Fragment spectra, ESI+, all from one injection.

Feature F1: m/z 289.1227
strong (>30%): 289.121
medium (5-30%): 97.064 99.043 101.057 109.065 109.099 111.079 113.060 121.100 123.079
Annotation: By mass alone: 113.060 C6H9O2+. It comes off at 10.8 min.

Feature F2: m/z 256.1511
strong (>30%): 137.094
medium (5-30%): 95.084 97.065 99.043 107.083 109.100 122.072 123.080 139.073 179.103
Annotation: Unknown. It comes off at 10.9 min.

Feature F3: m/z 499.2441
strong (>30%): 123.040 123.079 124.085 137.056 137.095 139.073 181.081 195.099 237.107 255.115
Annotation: No annotation. It comes off at 10.9 min.

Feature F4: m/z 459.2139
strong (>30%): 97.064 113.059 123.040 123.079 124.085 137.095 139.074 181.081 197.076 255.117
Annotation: No annotation. It comes off at 10.9 min.

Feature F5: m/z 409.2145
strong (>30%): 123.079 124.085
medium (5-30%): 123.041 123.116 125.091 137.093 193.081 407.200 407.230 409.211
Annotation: Unknown. It comes off at 11.0 min.

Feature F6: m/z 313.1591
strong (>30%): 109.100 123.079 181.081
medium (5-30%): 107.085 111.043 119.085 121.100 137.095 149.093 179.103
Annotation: No confident match or formula. It comes off at 11.1 min.

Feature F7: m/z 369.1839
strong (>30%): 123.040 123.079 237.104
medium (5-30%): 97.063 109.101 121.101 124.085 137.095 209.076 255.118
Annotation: By mass alone: 121.101 C9H13+, 109.101 C8H13+. It comes off at 11.2 min.

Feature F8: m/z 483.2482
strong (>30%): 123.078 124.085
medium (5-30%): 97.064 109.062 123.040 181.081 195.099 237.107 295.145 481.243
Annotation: Unassigned. It comes off at 11.3 min.

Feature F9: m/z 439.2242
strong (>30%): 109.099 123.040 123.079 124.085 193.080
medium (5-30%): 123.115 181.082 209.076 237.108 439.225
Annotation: Not annotated. It comes off at 11.3 min.

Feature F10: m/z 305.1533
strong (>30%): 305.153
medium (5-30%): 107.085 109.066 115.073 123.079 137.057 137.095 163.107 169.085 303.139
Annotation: By mass alone: 163.107 C6H15N2O3+, 107.085 C8H11+. It comes off at 11.3 min.

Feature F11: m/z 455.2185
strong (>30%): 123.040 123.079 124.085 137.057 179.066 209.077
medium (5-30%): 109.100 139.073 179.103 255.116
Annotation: Not annotated. It comes off at 11.3 min.

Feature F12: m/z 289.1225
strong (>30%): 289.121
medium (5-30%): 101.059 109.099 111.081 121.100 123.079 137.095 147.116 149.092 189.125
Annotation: By mass alone: 149.092 C5H13N2O3+, 111.081 C7H11O+. It comes off at 11.4 min.

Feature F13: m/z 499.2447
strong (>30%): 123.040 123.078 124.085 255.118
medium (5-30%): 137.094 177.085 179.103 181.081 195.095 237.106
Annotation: Unknown. It comes off at 11.4 min.

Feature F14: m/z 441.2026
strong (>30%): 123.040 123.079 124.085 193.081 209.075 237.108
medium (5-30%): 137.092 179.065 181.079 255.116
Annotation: Not annotated. It comes off at 11.8 min.

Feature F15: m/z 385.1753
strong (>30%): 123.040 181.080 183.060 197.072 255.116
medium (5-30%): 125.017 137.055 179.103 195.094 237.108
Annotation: No confident match or formula. It comes off at 12.0 min.

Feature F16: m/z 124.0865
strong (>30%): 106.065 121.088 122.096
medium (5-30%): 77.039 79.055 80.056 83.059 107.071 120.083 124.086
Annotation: Ion formula probably C6H10N3+. This scan alone may not settle the call. Some main peaks are unassigned, so the spectrum may be mixed. It comes off at 13.2 min.

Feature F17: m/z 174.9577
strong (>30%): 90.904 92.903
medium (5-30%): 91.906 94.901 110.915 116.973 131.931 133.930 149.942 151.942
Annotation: Reads as inorganic or metal-containing ion. Estimated probability 0.80. It comes off at 13.2 min.

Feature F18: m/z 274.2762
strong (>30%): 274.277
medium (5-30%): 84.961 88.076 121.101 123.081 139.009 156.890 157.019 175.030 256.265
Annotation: Mass differences fit H2O to 256.265. It comes off at 13.2 min.

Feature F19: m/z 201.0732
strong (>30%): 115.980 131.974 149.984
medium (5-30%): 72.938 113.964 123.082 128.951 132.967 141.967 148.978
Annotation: Reads as inorganic or metal-containing ion. Estimated probability 0.80. It comes off at 13.3 min.

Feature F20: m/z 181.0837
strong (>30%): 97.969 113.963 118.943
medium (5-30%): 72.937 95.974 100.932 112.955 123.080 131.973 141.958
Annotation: Reads as inorganic or metal-containing ion. Estimated probability 0.80. It comes off at 13.4 min.

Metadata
Organism: Homo sapiens
Mass spectrometer: maXis
Material: feces (swab extract)
Method: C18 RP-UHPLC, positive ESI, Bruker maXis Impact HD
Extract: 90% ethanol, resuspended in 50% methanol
Study: feeding study
Accession: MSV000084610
